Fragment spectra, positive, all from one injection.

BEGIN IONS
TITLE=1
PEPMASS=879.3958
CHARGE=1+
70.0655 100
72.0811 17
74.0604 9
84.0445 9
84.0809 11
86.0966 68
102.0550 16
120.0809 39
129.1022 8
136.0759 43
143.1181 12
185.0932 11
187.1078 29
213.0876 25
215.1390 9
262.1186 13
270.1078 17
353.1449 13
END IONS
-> Fragments with one fitting formula: 143.1181 C7H15N2O+, 136.0759 C8H10NO+, 102.0550 C4H8NO2+, 86.0966 C5H12N+, 84.0809 C5H10N+, 84.0445 C4H6NO+, 74.0604 C3H8NO+, 72.0811 C4H10N+, 70.0655 C4H8N+. RT 2.2 min.

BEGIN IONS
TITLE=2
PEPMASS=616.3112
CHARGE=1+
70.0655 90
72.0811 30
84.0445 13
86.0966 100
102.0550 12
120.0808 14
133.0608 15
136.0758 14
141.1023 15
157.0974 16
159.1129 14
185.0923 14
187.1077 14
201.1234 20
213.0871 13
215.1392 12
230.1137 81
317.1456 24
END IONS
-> Best ion formula, uncertain: C29H42N7O8+. RT 2.2 min.
Annotated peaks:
- 70.0655 C4H8N+
- 72.0811 C4H10N+
- 84.0445 C4H6NO+
- 86.0966 C5H12N+
- 102.0550 C4H8NO2+
- 133.0608 C4H9N2O3+
- 136.0758 C8H10NO+
- 141.1023 C7H13N2O+
- 157.0974 C7H13N2O2+
- 159.1129 C7H15N2O2+
- 185.0923 C8H13N2O3+
- 187.1077 C8H15N2O3+
- 201.1234 C9H17N2O3+
- 215.1392 C10H19N2O3+
- 317.1456 C12H21N4O6+

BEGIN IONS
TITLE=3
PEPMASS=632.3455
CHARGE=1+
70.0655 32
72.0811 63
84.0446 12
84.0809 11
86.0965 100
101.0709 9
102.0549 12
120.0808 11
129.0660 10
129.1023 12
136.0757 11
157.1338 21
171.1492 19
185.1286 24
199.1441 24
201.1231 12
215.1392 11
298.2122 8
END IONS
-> Fragments with one fitting formula: 157.1338 C8H17N2O+, 129.0660 C5H9N2O2+, 102.0549 C4H8NO2+, 101.0709 C4H9N2O+, 86.0965 C5H12N+, 84.0809 C5H10N+, 84.0446 C4H6NO+, 72.0811 C4H10N+, 70.0655 C4H8N+. RT 2.2 min.

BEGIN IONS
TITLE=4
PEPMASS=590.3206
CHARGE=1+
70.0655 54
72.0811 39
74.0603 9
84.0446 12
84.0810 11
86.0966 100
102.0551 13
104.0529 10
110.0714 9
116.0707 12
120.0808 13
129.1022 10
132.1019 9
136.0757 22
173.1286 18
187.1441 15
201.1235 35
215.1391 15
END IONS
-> Fragments with one fitting formula: 116.0707 C5H10NO2+, 102.0551 C4H8NO2+, 86.0966 C5H12N+, 84.0810 C5H10N+, 84.0446 C4H6NO+, 74.0603 C3H8NO+, 72.0811 C4H10N+, 70.0655 C4H8N+. RT 2.2 min.

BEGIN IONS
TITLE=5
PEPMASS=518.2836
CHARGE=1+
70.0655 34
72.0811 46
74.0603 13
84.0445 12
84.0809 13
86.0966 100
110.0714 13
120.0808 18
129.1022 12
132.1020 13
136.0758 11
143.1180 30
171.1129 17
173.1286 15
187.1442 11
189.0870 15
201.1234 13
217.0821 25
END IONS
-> Best ion formula, uncertain: C22H40N5O9+. This spectrum alone may not be enough to confirm it. RT 2.3 min.
Annotated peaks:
- 70.0655 C4H8N+
- 72.0811 C4H10N+
- 74.0603 C3H8NO+
- 84.0445 C4H6NO+
- 84.0809 C5H10N+
- 86.0966 C5H12N+
- 110.0714 C5H8N3+
- 132.1020 C6H14NO2+
- 136.0758 C8H10NO+
- 143.1180 C7H15N2O+
- 171.1129 C8H15N2O2+
- 173.1286 C8H17N2O2+
- 187.1442 C9H19N2O2+
- 189.0870 C7H13N2O4+
- 201.1234 C9H17N2O3+
- 217.0821 C8H13N2O5+

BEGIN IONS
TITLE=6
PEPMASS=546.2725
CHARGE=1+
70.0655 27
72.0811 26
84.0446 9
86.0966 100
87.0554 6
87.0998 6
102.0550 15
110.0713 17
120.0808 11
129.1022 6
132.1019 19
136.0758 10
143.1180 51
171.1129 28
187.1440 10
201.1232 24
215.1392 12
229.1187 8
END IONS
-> Fragments with one fitting formula: 102.0550 C4H8NO2+, 87.0554 C3H7N2O+, 86.0966 C5H12N+, 84.0446 C4H6NO+, 72.0811 C4H10N+, 70.0655 C4H8N+. RT 2.3 min.

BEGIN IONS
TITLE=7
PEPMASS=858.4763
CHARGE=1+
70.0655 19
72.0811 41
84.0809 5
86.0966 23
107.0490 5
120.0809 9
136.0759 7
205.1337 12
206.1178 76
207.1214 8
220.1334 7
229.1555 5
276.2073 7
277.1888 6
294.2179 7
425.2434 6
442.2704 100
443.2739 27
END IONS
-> Fragments with one fitting formula: 136.0759 C8H10NO+, 86.0966 C5H12N+, 72.0811 C4H10N+, 70.0655 C4H8N+. RT 2.3 min.

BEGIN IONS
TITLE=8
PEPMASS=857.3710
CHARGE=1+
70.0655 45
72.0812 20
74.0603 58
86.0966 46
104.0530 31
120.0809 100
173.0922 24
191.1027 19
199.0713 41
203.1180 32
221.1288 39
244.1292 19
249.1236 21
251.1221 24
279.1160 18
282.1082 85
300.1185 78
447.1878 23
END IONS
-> Fragments with one fitting formula: 86.0966 C5H12N+, 74.0603 C3H8NO+, 72.0812 C4H10N+, 70.0655 C4H8N+. RT 2.3 min.

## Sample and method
Sample origin: Mus musculus
Mass spectrometer: Q Exactive
Preparation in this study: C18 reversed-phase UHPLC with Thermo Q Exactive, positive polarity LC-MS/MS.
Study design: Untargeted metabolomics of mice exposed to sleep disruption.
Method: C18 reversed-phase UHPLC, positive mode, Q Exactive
Strain: C57BL/6N
Treatment: sleep disruption (group not specified)
Title: ONR MouseStudy
Tags: Sleep disruption
Repository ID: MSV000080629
